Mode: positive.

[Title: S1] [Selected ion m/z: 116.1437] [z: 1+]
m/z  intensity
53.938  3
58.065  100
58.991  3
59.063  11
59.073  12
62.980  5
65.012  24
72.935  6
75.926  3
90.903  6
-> Tentative composition C7H18N+. Likely class: Organonitrogen compounds. RT = 0.4 min.
Candidates for C7H18N [M]+, with the chance of each: butyl(trimethyl)azanium, CCCC[N+](C)(C)C: 0.21; not listed: 0.79
Peaks: 58.065 C3H8N+ loss of C4H10

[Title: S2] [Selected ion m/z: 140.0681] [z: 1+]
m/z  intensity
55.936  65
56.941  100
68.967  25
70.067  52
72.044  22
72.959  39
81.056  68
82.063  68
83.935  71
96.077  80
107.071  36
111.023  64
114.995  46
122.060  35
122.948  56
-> Tentative composition C5H11NNaO2+. This scan alone may not settle the call. Some main peaks are unassigned, so the spectrum may be mixed. RT = 0.6 min

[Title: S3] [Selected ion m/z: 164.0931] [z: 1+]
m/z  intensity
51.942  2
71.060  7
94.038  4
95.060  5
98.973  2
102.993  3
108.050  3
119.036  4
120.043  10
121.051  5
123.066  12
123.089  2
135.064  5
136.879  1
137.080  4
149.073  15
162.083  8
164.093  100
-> Composition C7H10N5+; not identified further. RT = 0.5 min

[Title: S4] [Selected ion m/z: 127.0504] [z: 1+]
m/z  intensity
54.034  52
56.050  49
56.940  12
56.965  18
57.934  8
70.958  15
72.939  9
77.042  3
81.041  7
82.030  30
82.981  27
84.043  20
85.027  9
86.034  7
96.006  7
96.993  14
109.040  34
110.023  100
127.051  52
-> Likely Thymine, Cc1cnc(O)nc1O (C5H6N2O2, [M+H]+). This scan alone may not settle the call. RT = 0.5 min.
Candidates for C5H6N2O2 [M+H]+, with the chance of each: Thymine, Cc1cnc(O)nc1O: 0.70; not listed: 0.30
Peaks: 54.034 C3H4N+ loss of C2H3NO2; 56.050 C3H6N+ loss of C2HNO2; 84.043 C4H6NO+ loss of HNCO; 85.027 C4H5O2+ loss of CH2N2; 109.040 C5H5N2O+ loss of H2O; 110.023 C5H4NO2+ loss of NH3; 127.051 C5H7N2O2+ (precursor)

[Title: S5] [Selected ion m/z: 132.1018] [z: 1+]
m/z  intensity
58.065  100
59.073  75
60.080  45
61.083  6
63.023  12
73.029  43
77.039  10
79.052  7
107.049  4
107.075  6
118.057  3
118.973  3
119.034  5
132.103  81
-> Formula candidates: C6H14NO2+, score 0.66. Under C6H14NO2+: peaks explained: 79.052 C6H7+, 73.029 C3H5O2+, 63.023 C5H3+, 60.080 C3H10N+, 58.065 C3H8N+. Precursor loses C3H9N to 73.029. RT = 0.6 min

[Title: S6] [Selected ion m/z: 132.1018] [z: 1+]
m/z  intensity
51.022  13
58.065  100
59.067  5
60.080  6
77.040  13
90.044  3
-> C6H14NO2+; most likely C6H13NO2 as [M+H]+. No structure assigned. RT = 0.6 min.
Candidates, with the chance of each: Alanine betaine, CC(C(=O)[O-])[N+](C)(C)C as [M+H]+: 0.22; (2-methoxy-2-oxoethyl)-trimethylazanium, COC(=O)C[N+](C)(C)C as [M]+: 0.06; Beta-alanine betaine, C[N+](C)(C)CCC(=O)[O-] as [M+H]+: 0.05; (3-hydroxy-2-oxopropyl)-trimethylazanium, C[N+](C)(C)CC(=O)CO as [M]+: 0.03; not listed: 0.64
Peaks: 51.022 C4H3+ loss of C2H11NO2; 58.065 C3H8N+ loss of C3H6O2; 60.080 C3H10N+ loss of C3H4O2

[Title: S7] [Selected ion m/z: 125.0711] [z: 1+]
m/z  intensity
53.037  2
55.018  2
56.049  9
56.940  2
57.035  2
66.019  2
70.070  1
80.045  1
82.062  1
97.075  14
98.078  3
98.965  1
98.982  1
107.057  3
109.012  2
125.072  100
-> Formula candidates: C6H9N2O+, score 0.59. The first would be C6H8N2O as [M+H]+. Under C6H9N2O+: main product ions: 97.075 C5H9N2+, 56.049 C3H6N+, 55.018 C3H3O+. RT = 0.6 min

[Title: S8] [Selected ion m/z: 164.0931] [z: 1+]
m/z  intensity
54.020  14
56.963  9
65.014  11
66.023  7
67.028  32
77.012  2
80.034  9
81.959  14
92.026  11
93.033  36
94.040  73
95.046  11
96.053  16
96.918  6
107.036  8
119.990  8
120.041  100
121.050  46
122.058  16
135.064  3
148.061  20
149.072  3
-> C7H10N5+; most likely C7H9N5 as [M+H]+. No structure assigned. RT = 0.5 min.
Candidates for C7H9N5 [M+H]+, with the chance of each: 6-dimethylaminopurine, CN(C)c1ncnc2nc[nH]c12: 0.13; not listed: 0.87
Peaks: 65.014 C3HN2+ loss of C4H9N3; 67.028 C3H3N2+ loss of C4H7N3; 94.040 C4H4N3+ loss of C3H6N2; 107.036 C4H3N4+ loss of C3H7N; 121.050 C5H5N4+ loss of C2H5N; 148.061 C6H6N5+ loss of CH4

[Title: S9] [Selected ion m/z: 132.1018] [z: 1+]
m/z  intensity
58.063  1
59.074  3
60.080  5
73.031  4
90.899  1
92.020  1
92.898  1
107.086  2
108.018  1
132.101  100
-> Composition C6H14NO2+; not identified further. RT = 0.4 min

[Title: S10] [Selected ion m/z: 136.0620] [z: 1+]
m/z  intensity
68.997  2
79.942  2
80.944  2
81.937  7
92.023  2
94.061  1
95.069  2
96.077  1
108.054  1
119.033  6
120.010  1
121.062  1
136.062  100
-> Composition C5H6N5+; not identified further. This scan alone may not settle the call. RT = 0.5 min

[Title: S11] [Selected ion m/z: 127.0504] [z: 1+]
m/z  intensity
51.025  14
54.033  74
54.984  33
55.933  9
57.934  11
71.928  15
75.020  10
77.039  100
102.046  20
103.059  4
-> Tentative composition C5H7N2O2+. This scan alone may not settle the call. Some main peaks are unassigned, so the spectrum may be mixed. RT = 0.5 min

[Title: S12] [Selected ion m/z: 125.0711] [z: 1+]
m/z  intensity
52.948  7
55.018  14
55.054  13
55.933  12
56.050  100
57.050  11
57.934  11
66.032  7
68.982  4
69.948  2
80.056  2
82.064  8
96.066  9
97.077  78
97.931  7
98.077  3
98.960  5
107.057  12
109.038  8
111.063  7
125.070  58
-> C6H9N2O+; most likely C6H8N2O as [M+H]+. No structure assigned. This scan alone may not settle the call. RT = 0.6 min.
Peaks: 55.018 C3H3O+ loss of C3H6N2; 55.054 C4H7+ loss of C2H2N2O; 56.050 C3H6N+ loss of C3H3NO; 66.032 C4H4N+ loss of C2H5NO; 82.064 C5H8N+ loss of HNCO; 97.077 C5H9N2+ loss of CO; 109.038 C5H5N2O+ loss of CH4; 125.070 C6H9N2O+ (precursor)

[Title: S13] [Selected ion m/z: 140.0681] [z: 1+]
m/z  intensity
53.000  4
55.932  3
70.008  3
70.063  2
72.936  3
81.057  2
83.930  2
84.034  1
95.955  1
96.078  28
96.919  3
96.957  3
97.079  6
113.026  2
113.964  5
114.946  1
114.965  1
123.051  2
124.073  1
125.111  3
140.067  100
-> C5H11NNaO2+; most likely C5H11NO2 as [M+Na]+. No structure assigned. This scan alone may not settle the call. RT = 0.5 min.
Peaks: 53.000 CH2NaO+ loss of C4H9NO; 70.063 C4H8N+ loss of CH3NaO2; 96.078 C4H11NNa+ loss of CO2; 140.067 C5H11NNaO2+ (precursor)

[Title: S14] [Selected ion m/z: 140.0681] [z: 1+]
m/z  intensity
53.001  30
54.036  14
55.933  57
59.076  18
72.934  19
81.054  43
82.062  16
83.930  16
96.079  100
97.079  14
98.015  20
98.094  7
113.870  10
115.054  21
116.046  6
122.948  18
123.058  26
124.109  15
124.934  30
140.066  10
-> Tentative composition C5H11NNaO2+. This scan alone may not settle the call. Some main peaks are unassigned, so the spectrum may be mixed. RT = 0.5 min

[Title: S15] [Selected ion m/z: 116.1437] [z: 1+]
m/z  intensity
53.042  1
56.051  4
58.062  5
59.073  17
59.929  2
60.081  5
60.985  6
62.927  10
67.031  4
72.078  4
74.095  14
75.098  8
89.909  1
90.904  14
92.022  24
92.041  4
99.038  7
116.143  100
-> Composition C7H18N+; not identified further. This scan alone may not settle the call. RT = 0.4 min

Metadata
Source: Antarctic bacteria
Mass spectrometer: Agilent QTOF
Medium: SCA
Treatment: untreated control
Title: Genomic and metabolomic analysis of Antarctic bacteria revealed culture and elicitation conditions for the production of antimicrobial compounds
